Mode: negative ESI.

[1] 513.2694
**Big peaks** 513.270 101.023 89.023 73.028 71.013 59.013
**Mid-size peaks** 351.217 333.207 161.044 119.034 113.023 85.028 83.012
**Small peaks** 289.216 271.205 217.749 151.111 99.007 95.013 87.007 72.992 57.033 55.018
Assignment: Ion C26H41O10-, likely [M-H]- of C26H42O10; structure open.

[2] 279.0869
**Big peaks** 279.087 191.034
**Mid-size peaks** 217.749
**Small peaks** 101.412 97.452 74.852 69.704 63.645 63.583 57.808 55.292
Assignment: Ion formula C14H15O6-; adduct and structure open. This scan alone may not settle the call.

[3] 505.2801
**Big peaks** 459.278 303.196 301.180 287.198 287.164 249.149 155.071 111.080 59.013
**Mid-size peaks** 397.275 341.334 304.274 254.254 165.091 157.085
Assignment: Ion formula C28H41O8-; adduct and structure open.

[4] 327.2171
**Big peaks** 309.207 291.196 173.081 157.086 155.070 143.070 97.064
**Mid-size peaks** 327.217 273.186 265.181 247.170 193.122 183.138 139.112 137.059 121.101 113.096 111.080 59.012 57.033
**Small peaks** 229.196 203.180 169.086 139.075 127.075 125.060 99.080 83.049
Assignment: Ion C18H31O5-, likely [M-H]- of C18H32O5; structure open.

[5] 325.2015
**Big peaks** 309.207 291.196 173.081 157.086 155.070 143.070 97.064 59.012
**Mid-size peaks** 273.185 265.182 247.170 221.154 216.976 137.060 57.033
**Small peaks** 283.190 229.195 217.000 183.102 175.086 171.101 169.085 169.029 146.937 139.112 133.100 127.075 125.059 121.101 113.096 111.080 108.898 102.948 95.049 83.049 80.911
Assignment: Best ion formula, uncertain: C18H29O5-.

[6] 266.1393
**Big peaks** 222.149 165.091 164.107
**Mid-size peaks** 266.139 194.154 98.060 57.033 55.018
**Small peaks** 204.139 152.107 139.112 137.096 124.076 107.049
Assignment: Ion C14H20NO4-, likely [M-H]- of C14H21NO4; structure open.

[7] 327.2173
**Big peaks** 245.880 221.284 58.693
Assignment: Best ion formula, uncertain: C18H31O5-. This scan alone may not settle the call. Much of the strong signal is not assigned to this ion.

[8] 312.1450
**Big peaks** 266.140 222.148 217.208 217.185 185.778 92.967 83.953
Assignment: Best ion formula, uncertain: C15H22NO6-. Much of the strong signal is not assigned to this ion.

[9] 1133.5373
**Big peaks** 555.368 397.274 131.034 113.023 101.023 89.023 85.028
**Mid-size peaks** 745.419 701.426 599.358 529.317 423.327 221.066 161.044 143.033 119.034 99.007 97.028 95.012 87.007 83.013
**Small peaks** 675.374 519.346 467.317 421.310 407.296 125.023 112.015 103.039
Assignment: Ion C54H85O25-, likely [M+HCOO]- of C53H84O23; structure open.

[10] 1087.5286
**Big peaks** 1087.527 [C53H83O23- precursor] 925.479 [C47H73O18- (loss of C6H10O5)] 763.427 [C41H63O13-] 745.419 701.426 [C40H61O10-]
**Mid-size peaks** 907.464 863.491 779.420 [C41H63O14-] 761.406 675.372 599.355 555.364 221.066 161.045 [C6H9O5-]
**Small peaks** 941.474 719.436 717.421 [C40H61O11-] 644.218 617.368 [C35H53O9-] 529.321 483.572 374.932 221.262 179.054
Assignment: Ion C53H83O23-, likely [M-H]- of C53H84O23; structure open.

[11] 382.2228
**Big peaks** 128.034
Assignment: Ion C20H32NO6-, likely [M-H]- of C20H33NO6; structure open.

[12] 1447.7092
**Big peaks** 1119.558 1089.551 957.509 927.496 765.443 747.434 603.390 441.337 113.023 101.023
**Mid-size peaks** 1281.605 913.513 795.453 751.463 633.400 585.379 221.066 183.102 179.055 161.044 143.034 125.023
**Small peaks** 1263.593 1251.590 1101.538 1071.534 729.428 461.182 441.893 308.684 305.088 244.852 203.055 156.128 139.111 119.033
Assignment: Ion formula C70H111O31-; adduct and structure open. Much of the strong signal is not assigned to this ion.

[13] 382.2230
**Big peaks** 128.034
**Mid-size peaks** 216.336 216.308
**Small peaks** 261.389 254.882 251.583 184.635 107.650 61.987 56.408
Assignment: Best ion formula, uncertain: C20H32NO6-. This scan alone may not settle the call.

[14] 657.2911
**Big peaks** 553.280 [C32H41O8- (loss of C3H4O4)] 523.233 [C30H35O8- (loss of C5H10O4)] 511.269 [C30H39O7- (loss of C5H6O5)] 509.290 [C31H41O6- (loss of C4H4O6)] 493.259 [C30H37O6- (loss of C5H8O6)] 481.223 [C28H33O7- (loss of C7H12O5)] 479.243 [C29H35O6- (loss of C6H10O6)] 467.280 [C29H39O5- (loss of C6H6O7)] 449.269 [C29H37O4-] 437.233 [C27H33O5-]
**Mid-size peaks** 595.292 [C34H43O9- (loss of CH2O3)] 535.270 [C32H39O7- (loss of C3H6O5)] 491.280 [C31H39O5- (loss of C4H6O7)] 463.212 [C28H31O6- (loss of C7H14O6)] 452.256 419.223 [C27H31O4-] 345.170 [C20H25O5-] 303.160 [C18H23O4-] 301.180
**Small peaks** 551.306 494.267 451.247 434.245 431.258 423.290 405.279 343.192 285.148 189.128 [C13H17O-]
Assignment: Best ion formula, uncertain: C35H45O12-.
Structure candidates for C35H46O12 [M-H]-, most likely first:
- CC(=O)OC1C(=O)C2=C(C(=O)CC3C2(C)CCC(OC(=O)CC(=O)O)C3(C)C)C2(C)C(=O)CC(C(C)CC(=O)CC(C)C(=O)O)C12C, p=38%
- something else, p=62%

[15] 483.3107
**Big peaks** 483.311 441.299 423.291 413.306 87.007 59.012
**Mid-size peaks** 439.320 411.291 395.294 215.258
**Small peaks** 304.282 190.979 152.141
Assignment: Ion formula C30H43O5-; adduct and structure open.
